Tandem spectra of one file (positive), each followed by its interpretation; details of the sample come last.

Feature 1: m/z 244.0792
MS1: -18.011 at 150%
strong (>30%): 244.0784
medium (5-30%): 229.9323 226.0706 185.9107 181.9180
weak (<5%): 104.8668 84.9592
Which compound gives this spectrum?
Best ion formula, uncertain: C8H15NNaO6+. This scan alone may not settle the call. RT 386 s. Collision energy 32.

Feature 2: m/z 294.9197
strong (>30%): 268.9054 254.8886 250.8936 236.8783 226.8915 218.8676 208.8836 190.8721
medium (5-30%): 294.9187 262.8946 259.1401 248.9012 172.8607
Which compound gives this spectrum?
Likely inorganic or metal-containing ion. Confidence 0.80. RT 389 s. Collision energy 32.

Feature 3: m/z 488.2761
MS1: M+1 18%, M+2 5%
strong (>30%): 488.2759 [C26H38N3O6+ precursor] 444.2856 [C25H38N3O4+ (CO2 lost)]
medium (5-30%): 328.2017 [C19H26N3O2+] 202.1340 [C12H16N3+] 201.1258 [C12H15N3+•] 200.1181 [C12H14N3+] 188.1184 [C11H14N3+] 120.0812 [C8H10N+] 110.0715 [C5H8N3+] 107.0730 95.0606 [C5H7N2+] 72.0811 [C4H10N+]
weak (<5%): 445.2891 444.4321 444.1426 426.2756 330.2183 234.1501 189.1272 129.1019 108.0813 [C7H10N+] 86.0961 [C5H12N+] 84.0807 [C5H10N+] 84.0443 82.0523 81.0697 70.0649
What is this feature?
Best ion formula, uncertain: C26H38N3O6+. Another ion of the same compound would help confirm this. Confidence 0.79. RT 391 s. Collision energy 32.

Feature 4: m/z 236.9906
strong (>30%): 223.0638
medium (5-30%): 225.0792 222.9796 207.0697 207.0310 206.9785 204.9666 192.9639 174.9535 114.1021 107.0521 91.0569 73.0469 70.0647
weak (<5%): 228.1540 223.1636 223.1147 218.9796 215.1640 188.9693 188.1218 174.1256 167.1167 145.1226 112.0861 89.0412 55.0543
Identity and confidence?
Likely siloxane background ion. Confidence 0.95. The spectrum may be mixed. RT 390 s. Collision energy 32.

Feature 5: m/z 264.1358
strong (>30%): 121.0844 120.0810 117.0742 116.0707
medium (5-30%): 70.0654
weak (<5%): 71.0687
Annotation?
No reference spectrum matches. No confident formula. Small ions: 120.0810 C8H10N+, 116.0707 C5H10NO2+, 70.0654 C4H8N+. Possible markers: 120.0810 (phenylalanine immonium). The spectrum may be mixed. RT 384 s. Collision energy 32.

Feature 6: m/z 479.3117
strong (>30%): 479.3133 [C26H43N2O6+ precursor] 201.1239 [C9H17N2O3+] 110.0714 86.0966 [C5H12N+] 84.0446 [C4H6NO+]
medium (5-30%): 434.2925 415.1095 251.1532 229.1195 202.1264 158.0937 156.1027 [C8H14NO2+] 132.1029 [C6H14NO2+] 129.1023 [C6H13N2O+] 129.0670 101.0707 [C4H9N2O+] 88.0391 [C3H6NO2+] 87.1001 87.0557 [C3H7N2O+] 84.0809 [C5H10N+] 70.0653 [C4H8N+] 56.0499 [C3H6N+]
weak (<5%): 350.2365 320.0367 141.1023 [C7H13N2O+] 111.0756 83.0608 [C4H7N2+] 72.0812 [C4H10N+]
Annotation?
Ion formula C26H43N2O6+; adduct and structure open. This scan alone may not settle the call. Confidence 0.95. The spectrum may be mixed. RT 396 s. Collision energy 32.

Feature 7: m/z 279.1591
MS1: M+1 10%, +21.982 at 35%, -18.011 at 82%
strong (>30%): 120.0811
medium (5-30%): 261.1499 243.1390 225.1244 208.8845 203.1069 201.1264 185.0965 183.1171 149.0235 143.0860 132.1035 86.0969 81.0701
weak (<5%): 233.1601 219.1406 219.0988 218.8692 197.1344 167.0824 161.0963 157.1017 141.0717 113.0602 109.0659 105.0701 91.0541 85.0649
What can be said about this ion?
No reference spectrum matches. Ranked ion formulas (unconfirmed): C10H24N4O3P+ (score 0.22, explains 61%). Precursor loses H2O to 261.1499, 2 H2O to 243.1390. Small ions: 143.0860 C11H11+, 120.0811 C8H10N+, 86.0969 C5H12N+, 81.0701 C6H9+. Possible markers: 120.0811 (phenylalanine immonium). RT 396 s. Collision energy 32.

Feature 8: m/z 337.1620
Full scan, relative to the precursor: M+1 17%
strong (>30%): 337.1622 [C16H26NaO6+ precursor]
medium (5-30%): 319.1516 [C16H24NaO5+ (H2O lost)] 301.1422
weak (<5%): 322.9173 283.1331 275.1238 258.8650 249.1124 [C14H17O4+ (C2H9NaO2 lost)] 218.8700 208.8835 202.8741 72.9369 70.0657
Best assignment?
C16H26NaO6+; most likely C16H26O6 as [M+Na]+. No structure assigned. Confidence 0.74. RT 393 s. Collision energy 32.

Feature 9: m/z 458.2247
strong (>30%): 227.1414 [C14H17N3+•] 156.0780 110.0719 [C5H8N3+] 86.0963 [C5H12N+] 84.0806 [C5H10N+] 70.0658 [C4H8N+]
medium (5-30%): 255.1298 [C7H19N4O6+] 112.1136
Identity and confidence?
C19H32N5O8+; most likely C19H31N5O8 as [M+H]+. No structure assigned. This scan alone may not settle the call. Confidence 0.75. The spectrum may be mixed. RT 398 s. Collision energy 32.

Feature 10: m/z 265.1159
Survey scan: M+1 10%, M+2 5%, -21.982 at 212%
strong (>30%): 265.1154 [C11H18N2NaO4+ precursor]
medium (5-30%): 152.0322 [C5H7NNaO3+]
weak (<5%): 251.0061 226.8910 220.9950 202.9852 170.9943 120.0810 [C8H10N+] 118.0768 110.9762 84.9595
Annotation?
C11H18N2NaO4+; most likely C11H18N2O4 as [M+Na]+. No structure assigned. Confidence 0.87. RT 398 s. Collision energy 32.
Structure candidates for C11H18N2O4 [M+Na]+, most likely first: PyroglutamylIsoleucine, CCC(C)C(NC(=O)C1CCC(=O)N1)C(=O)O: 0.07; Pyroglutamylleucine, CC(C)CC(NC(=O)C1CCC(=O)N1)C(=O)O: 0.07; not listed: 0.86

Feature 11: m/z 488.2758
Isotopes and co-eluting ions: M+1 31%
strong (>30%): 488.2758 [C26H38N3O6+ precursor] 444.2858 [C25H38N3O4+ (CO2 lost)] 328.2017 [C19H26N3O2+]
medium (5-30%): 202.1342 [C12H16N3+] 201.1262 [C12H15N3+•] 200.1188 [C12H14N3+] 188.1187 [C11H14N3+] 120.0805 [C8H10N+] 110.0715 [C5H8N3+] 108.0811 [C7H10N+] 107.0732 95.0606 [C5H7N2+] 86.0966 [C5H12N+] 82.0528 81.0698 [C6H9+]
weak (<5%): 426.2763 234.1493 222.1494 129.1024 [C6H13N2O+] 112.0875 99.0806 84.0805 84.0441 83.0605 72.0808 70.0651
Identity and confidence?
Best ion formula, uncertain: C26H38N3O6+. Another ion of the same compound would help confirm this. Confidence 0.78. RT 396 s. Collision energy 32.

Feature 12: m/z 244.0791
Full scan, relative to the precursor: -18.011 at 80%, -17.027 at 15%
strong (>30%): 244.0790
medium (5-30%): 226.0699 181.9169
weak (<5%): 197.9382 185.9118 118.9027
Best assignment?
Ion formula C8H15NNaO6+; adduct and structure open. This scan alone may not settle the call. RT 394 s. Collision energy 32.

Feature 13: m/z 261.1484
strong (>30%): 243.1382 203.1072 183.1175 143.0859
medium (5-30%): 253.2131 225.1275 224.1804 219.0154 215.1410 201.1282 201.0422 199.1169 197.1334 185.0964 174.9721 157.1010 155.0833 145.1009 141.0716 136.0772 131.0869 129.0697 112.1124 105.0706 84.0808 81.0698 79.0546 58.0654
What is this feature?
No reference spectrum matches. No confident formula. Precursor loses H2O to 243.1382. Small ions: 157.1010 C12H13+, 145.1009 C11H13+, 143.0859 C11H11+, 129.0697 C10H9+, 112.1124 C7H14N+, 84.0808 C5H10N+, 81.0698 C6H9+, 79.0546 C6H7+, 58.0654 C3H8N+. Possible markers: 84.0808 (lysine or pipecolate immonium). The spectrum may be mixed. RT 395 s. Collision energy 32.

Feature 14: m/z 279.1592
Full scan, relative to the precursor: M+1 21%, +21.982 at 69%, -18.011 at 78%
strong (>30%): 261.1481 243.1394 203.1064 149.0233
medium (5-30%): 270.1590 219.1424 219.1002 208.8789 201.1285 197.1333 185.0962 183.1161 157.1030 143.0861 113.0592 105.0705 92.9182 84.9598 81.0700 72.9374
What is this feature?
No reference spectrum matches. Ranked ion formulas (unconfirmed): C16H23O4+ (score 0.93, explains 52%). Top candidate: [M+H]+ of C16H22O4. If C16H23O4+: fragments: 261.1481 C16H21O3+, 203.1064 C13H15O2+, 201.1285 C14H17O+, 197.1333 C15H17+, 185.0962 C13H13O+, 183.1161 C14H15+, 149.0233 C8H5O3+, 143.0861 C11H11+, 113.0592 C6H9O2+, 105.0705 C8H9+, 81.0700 C6H9+. Precursor loses H2O to 261.1481, 2 H2O to 243.1394. RT 392 s. Collision energy 32.

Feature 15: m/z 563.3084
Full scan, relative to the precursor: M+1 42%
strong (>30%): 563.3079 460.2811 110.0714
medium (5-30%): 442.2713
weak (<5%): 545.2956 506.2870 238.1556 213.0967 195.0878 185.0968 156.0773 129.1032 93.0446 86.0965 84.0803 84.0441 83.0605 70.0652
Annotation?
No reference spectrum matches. Ranked ion formulas (unconfirmed): C27H38F3N8O2+ (score 0.79, explains 94%); C28H43N4O8+ (score 0.18, explains 92%). Top candidate: [M+H]+ of C27H37F3N8O2. If C27H38F3N8O2+: fragment formulas: 545.2956 C27H36F3N8O+, 213.0967 C6H12F3N4O+, 110.0714 C5H8N3+, 86.0965 C5H12N+, 84.0441 C4H6NO+, 83.0605 C4H7N2+. RT 397 s. Collision energy 32.

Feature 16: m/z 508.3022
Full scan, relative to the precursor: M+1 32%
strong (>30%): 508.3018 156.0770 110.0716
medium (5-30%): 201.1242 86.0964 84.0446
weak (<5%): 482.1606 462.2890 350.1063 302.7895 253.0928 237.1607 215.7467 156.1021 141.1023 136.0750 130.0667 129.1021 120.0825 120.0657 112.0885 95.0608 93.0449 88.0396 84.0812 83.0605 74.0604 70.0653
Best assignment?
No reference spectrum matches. Ranked ion formulas (unconfirmed): C26H42N3O7+ (score 0.45, explains 83%). Small ions: 156.0770 C6H10N3O2+, 120.0657 C4H10NO3+, 110.0716 C5H8N3+, 95.0608 C5H7N2+, 88.0396 C3H6NO2+, 86.0964 C5H12N+, 84.0812 C5H10N+, 84.0446 C4H6NO+, 70.0653 C4H8N+. Possible markers: 110.0716 (histidine immonium), 86.0964 (leucine or isoleucine immonium). RT 396 s. Collision energy 32.

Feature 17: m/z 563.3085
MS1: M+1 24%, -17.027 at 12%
strong (>30%): 563.3085 [C28H43N4O8+ precursor] 460.2812 [C25H38N3O5+] 110.0715 [C5H8N3+]
medium (5-30%): 545.2997 526.2651 506.2892 213.0966 [C7H17O7+] 195.0861 [C7H15O6+] 167.0916 [C6H15O5+] 156.0775 [C6H10N3O2+] 136.0767 [C8H10NO+] 129.1024 [C6H13N2O+] 122.0721 [C6H8N3+] 101.0708 [C4H9N2O+] 86.0968 [C5H12N+] 84.0807 [C5H10N+] 84.0444 [C4H6NO+] 74.0600 [C3H8NO+] 72.0807 [C4H10N+] 70.0654 [C4H8N+]
weak (<5%): 517.3049 472.2728 442.2684 201.1255 130.0482 120.0816 [C8H10N+] 112.0876 [C5H10N3+] 83.0604 [C4H7N2+]
What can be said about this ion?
Best ion formula, uncertain: C28H43N4O8+. Another ion of the same compound would help confirm this. Confidence 0.61. RT 390 s. Collision energy 32.

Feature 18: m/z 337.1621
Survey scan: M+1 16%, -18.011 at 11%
strong (>30%): 337.1622 [C16H26NaO6+ precursor]
medium (5-30%): 319.1521 [C16H24NaO5+ (H2O lost)] 301.1423
weak (<5%): 322.9146 319.2337 308.9039 283.1323 275.1241 258.8616 249.1067 230.0005 220.8808 218.8693 202.8752 190.8722 110.0711
Identity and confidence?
C16H26NaO6+; most likely C16H26O6 as [M+Na]+. No structure assigned. Confidence 0.75. RT 397 s. Collision energy 32.

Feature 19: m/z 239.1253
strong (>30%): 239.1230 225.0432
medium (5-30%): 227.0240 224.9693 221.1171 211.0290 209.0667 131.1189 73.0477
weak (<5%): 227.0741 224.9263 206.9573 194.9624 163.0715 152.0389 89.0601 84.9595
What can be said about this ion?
Likely siloxane background ion. This scan alone may not settle the call. Confidence 0.93. The spectrum may be mixed. RT 390 s. Collision energy 32.

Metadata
Sample origin: Homo sapiens
Mass spectrometer: Thermo Q Exactive HF-X Orbitrap
Birth outcome: Not-live birth
Material: seminal plasma
Clinical group: normal semen quality
Sample: seminal quality: NSQ; chromatography: Reversed phase; Acquity UPLC HSS T3 C18 (100 x 2.1mm, 1.8um)
Project: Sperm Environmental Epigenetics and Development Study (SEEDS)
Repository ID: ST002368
